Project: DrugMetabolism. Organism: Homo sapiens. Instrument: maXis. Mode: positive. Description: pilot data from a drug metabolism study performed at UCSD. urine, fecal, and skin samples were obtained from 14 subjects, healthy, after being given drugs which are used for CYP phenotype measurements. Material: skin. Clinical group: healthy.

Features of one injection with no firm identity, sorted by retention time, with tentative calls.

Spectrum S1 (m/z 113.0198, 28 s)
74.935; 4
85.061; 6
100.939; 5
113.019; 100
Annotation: Reads as inorganic or metal-containing ion. This scan alone may not settle the call.

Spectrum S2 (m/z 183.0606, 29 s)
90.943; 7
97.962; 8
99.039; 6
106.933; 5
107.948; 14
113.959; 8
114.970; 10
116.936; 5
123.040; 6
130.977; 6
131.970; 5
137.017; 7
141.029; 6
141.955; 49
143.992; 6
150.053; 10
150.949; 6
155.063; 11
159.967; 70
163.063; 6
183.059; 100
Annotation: Reads as inorganic or metal-containing ion.

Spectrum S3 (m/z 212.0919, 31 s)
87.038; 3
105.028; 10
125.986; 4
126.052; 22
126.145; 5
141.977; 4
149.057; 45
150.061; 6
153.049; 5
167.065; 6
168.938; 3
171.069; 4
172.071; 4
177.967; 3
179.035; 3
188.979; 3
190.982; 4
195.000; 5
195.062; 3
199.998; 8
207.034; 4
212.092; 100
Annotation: C10H14NO4+; most likely C10H10O4 as [M+NH4]+. No structure assigned.

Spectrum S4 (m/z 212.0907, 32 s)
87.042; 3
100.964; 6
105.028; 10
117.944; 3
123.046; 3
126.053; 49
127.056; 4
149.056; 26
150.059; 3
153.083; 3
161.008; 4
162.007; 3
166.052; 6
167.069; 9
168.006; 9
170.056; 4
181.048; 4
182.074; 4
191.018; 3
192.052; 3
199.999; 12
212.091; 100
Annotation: Tentative composition C10H14NO4+. This scan alone may not settle the call.

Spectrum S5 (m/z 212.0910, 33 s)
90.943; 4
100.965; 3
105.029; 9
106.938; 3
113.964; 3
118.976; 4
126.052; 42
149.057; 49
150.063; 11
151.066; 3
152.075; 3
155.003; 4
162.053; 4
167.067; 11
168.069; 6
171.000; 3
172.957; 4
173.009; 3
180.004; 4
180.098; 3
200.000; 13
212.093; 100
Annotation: Tentative composition C10H14NO4+. This scan alone may not settle the call. Much of the strong signal is not assigned to this ion.

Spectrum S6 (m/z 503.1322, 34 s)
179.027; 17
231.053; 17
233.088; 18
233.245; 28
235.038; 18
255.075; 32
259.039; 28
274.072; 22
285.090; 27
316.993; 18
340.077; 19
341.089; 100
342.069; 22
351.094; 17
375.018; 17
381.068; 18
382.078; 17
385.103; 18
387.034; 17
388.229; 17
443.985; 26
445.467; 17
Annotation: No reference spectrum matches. Tentative formulas, best first: C20H27N2O11S+ 0.08. Mass differences fit C12H20O10 to 179.027.

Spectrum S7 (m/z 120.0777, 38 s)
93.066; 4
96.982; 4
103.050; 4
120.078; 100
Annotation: Tentative composition C3H10N3O2+. This scan alone may not settle the call.
Peaks:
- m/z 93.066 C2H9N2O2+ (HCN lost)
- m/z 103.050 C3H7N2O2+ (NH3 lost)
- m/z 120.078 C3H10N3O2+ precursor

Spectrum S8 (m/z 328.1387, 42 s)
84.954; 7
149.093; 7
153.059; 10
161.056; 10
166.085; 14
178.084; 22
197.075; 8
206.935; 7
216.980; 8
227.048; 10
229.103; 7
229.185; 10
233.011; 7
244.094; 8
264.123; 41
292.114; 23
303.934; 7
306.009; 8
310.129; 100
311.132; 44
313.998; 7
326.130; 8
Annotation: Tentative composition C15H22NO7+.
Peaks:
- m/z 166.085 C9H12NO2+ (C6H10O5 lost)
- m/z 178.084 C10H12NO2+ (C5H10O5 lost)
- m/z 244.094 C14H14NO3+ (CH8O4 lost)
- m/z 264.123 C14H18NO4+ (CH2O2 + H2O lost)
- m/z 292.114 C15H18NO5+ (2 H2O lost)
- m/z 310.129 C15H20NO6+ (H2O lost)
